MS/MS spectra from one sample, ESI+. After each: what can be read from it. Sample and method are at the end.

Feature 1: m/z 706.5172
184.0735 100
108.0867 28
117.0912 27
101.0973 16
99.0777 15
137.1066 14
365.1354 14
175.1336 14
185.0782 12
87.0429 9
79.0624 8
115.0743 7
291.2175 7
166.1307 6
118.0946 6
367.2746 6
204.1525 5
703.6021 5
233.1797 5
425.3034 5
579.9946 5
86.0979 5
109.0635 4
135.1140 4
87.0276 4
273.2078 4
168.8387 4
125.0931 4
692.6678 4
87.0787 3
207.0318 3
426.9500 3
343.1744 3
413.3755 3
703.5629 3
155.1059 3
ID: Fragments with one fitting formula: 137.1066 C8H13N2+, 117.0912 C6H13O2+. RT = 8.1 min

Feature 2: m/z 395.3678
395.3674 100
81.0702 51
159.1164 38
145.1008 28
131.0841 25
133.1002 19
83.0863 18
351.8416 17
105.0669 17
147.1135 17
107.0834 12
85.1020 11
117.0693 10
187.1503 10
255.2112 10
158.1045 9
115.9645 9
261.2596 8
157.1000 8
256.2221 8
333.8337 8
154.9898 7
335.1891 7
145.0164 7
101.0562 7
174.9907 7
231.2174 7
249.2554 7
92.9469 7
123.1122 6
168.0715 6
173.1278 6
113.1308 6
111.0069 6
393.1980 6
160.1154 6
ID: The ion is C29H47+. A better scan would help confirm this. RT = 8.1 min

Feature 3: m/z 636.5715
636.5717 100 C43H74NO2+ (precursor)
380.3304 80 C27H42N+
381.3394 8
633.4621 6
611.3436 5
365.3037 5
372.7738 5
192.0073 4
189.0852 4
366.3126 4
126.1287 4
367.2103 4
167.1109 4
203.1727 4
381.3020 4
194.8589 4
154.1626 4
364.2876 4
375.2069 4
612.3752 4
235.1857 4
213.0214 4
193.0801 3
284.1177 3
365.1310 3
229.0475 3
175.1118 3 C12H15O+
175.1518 3
176.8757 3
337.0854 3
634.5033 3
97.0715 3
191.1044 3
257.2260 3
319.2321 3
176.1113 3
ID: Best ion formula, uncertain: C43H74NO2+. RT = 8.0 min

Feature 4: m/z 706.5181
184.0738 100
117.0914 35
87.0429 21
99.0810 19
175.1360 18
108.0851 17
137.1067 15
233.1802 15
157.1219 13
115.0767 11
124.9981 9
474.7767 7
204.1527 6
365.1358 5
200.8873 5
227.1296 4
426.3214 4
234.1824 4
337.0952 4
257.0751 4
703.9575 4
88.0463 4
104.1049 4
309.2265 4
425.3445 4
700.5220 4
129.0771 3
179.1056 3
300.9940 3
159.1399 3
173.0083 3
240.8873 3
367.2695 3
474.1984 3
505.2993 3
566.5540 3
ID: Fragments with one fitting formula: 157.1219 C9H17O2+, 137.1067 C8H13N2+. RT = 8.1 min

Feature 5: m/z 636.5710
636.5697 100 C43H74NO2+ (precursor)
380.3312 46 C27H42N+
381.3337 23
356.7159 7
633.5566 4
270.8789 3
291.2303 3 C19H31O2+
149.0951 3 C10H13O+
139.0197 3
244.0031 3
427.3695 3
119.0526 3
133.0844 3
298.9166 3
209.0335 3
232.9173 3
148.1223 3
275.2750 3
160.1012 3
192.7833 3
157.1056 3
289.8672 3
580.4457 3
87.0353 2
216.1557 2
303.2309 2 C20H31O2+
349.1967 2
350.2816 2
502.6858 2
89.0572 2
216.9841 2
323.7879 2
278.2108 2 C17H28NO2+
337.1074 2
321.1300 2
448.4240 2
ID: Best ion formula, uncertain: C43H74NO2+. RT = 8.1 min

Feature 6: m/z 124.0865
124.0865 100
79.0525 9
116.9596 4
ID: The ion is C6H10N3+. A better scan would help confirm this. RT = 8.0 min

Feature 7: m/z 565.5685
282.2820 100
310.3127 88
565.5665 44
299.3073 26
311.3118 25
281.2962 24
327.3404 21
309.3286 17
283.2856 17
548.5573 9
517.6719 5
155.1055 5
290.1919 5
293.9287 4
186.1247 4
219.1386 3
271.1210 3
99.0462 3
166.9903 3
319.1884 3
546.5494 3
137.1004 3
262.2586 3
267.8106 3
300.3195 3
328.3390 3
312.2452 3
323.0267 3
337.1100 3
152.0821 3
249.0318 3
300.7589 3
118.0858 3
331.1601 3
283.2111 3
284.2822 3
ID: The ion is C36H73N2O2+. A better scan would help confirm this. RT = 8.0 min

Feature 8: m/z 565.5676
310.3090 100 C20H40NO+
282.2781 98 C18H36NO+
299.3049 64 C18H39N2O+
327.3387 55
565.5649 47 C36H73N2O2+ (precursor)
281.2958 32
309.3272 20
311.3122 20
328.3408 18
283.2820 12
300.3098 9
219.1062 6
219.2174 6
222.1397 6
406.3543 6
320.3075 5
382.1190 5
199.0918 5
234.1324 5
282.2222 5
187.1544 5
327.3055 5
115.0553 5
140.9950 5
140.1090 5
220.0561 5
356.2685 5
226.0415 4
251.1240 4
262.2512 4 C18H32N+
329.3486 4
423.2539 4
463.3111 4
548.5599 4
280.2631 4 C18H34NO+
301.3106 4
ID: Likely N-[2-(hexadecanoylamino)ethyl]octadecanamide, CCCCCCCCCCCCCCCCCC(=O)NCCNC(=O)CCCCCCCCCCCCCCC or a close isomer (C36H72N2O2, [M+H]+). Class: Fatty Acyls. A better scan would help confirm this. RT = 8.1 min.
Candidates for C36H72N2O2 [M+H]+, with the chance of each: 74% N-[2-(hexadecanoylamino)ethyl]octadecanamide, CCCCCCCCCCCCCCCCCC(=O)NCCNC(=O)CCCCCCCCCCCCCCC; 26% something else

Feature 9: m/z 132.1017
86.0958 100 C5H12N+ (CH2O2 lost)
97.0074 29
132.0999 18
109.0206 17
87.0973 15
115.9637 12
88.0081 9
110.0184 9
80.9950 8
117.9578 8
89.9006 8
98.0049 7
121.9645 4
ID: Tentatively Leucine, CC(C)CC(N)C(=O)O or a related isomer (C6H13NO2, [M+H]+). Class: Carboxylic acids and derivatives. RT = 8.0 min.
Candidates for C6H13NO2 [M+H]+, with the chance of each: 51% Leucine, CC(C)CC(N)C(=O)O; 7% Isoleucine, CCC(C)C(N)C(=O)O; 42% something else

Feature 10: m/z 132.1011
86.0960 100 C5H12N+ (CH2O2 lost)
115.9639 20
89.0044 11
132.1006 9 C6H14NO2+ (precursor)
116.9658 8
88.0029 8
100.0132 7
84.9945 6
97.0080 6
106.0143 6
122.9660 5
109.0198 4
110.0164 2
ID: Tentatively Leucine, CC(C)CC(N)C(=O)O or a related isomer (C6H13NO2, [M+H]+). Class: Carboxylic acids and derivatives. RT = 8.0 min.
Candidates for C6H13NO2 [M+H]+, with the chance of each: 51% Leucine, CC(C)CC(N)C(=O)O; 7% Isoleucine, CCC(C)C(N)C(=O)O; 42% something else

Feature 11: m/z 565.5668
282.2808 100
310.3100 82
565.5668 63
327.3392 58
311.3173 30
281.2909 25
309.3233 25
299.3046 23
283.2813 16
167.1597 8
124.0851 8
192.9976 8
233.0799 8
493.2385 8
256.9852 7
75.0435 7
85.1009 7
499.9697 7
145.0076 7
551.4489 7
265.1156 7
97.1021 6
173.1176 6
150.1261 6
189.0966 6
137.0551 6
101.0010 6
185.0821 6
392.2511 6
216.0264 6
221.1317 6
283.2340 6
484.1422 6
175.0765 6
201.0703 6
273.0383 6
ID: Best ion formula, uncertain: C36H73N2O2+. RT = 8.0 min

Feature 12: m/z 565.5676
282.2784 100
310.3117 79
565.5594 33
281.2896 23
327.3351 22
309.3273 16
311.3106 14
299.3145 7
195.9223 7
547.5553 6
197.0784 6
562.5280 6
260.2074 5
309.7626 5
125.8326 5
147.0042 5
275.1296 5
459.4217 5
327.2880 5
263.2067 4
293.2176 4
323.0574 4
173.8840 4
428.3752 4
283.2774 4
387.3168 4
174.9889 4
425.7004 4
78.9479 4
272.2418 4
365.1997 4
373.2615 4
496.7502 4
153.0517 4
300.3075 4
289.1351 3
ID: The ion is C36H73N2O2+. A better scan would help confirm this. RT = 8.0 min

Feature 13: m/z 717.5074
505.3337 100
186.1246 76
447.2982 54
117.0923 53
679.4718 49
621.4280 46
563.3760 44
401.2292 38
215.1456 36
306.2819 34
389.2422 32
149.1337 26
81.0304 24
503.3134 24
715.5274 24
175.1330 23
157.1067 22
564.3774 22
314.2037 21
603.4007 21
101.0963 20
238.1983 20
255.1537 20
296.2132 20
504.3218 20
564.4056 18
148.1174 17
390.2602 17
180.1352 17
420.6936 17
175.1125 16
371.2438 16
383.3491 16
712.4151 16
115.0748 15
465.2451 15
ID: Fragments with one fitting formula: 115.0748 C6H11O2+, 101.0963 C6H13O+. RT = 8.1 min

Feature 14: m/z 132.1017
86.0965 100 C5H12N+ (CH2O2 lost)
132.1027 49 C6H14NO2+ (precursor)
115.9630 25
101.0103 11
117.9596 8
116.9738 8
118.0216 8
106.0144 8
109.0201 7
98.0090 6
88.0069 5
97.0085 3
ID: Tentatively Leucine, CC(C)CC(N)C(=O)O or a related isomer (C6H13NO2, [M+H]+). Class: Carboxylic acids and derivatives. RT = 8.0 min.
Candidates for C6H13NO2 [M+H]+, with the chance of each: 51% Leucine, CC(C)CC(N)C(=O)O; 7% Isoleucine, CCC(C)C(N)C(=O)O; 42% something else

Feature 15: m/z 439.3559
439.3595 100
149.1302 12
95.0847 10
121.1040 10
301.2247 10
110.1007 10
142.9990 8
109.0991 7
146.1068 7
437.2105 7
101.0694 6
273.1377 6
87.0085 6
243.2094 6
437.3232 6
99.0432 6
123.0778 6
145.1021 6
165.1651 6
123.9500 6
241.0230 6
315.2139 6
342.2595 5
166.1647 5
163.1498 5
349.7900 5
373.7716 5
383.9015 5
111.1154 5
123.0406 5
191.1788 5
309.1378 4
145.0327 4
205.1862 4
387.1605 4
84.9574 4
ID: Fragments with one fitting formula: 95.0847 C7H11+. RT = 8.0 min

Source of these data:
Organism: Homo sapiens
Mass spectrometer: maXis
Study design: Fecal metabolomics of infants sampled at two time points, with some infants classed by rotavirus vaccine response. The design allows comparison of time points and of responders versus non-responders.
Sample metadata: material: stool; extract: ethanol extraction; recent antibiotic use: <1 week
Title: CMI - UVA Fecal Metabolomics 10.11.2018
Accession: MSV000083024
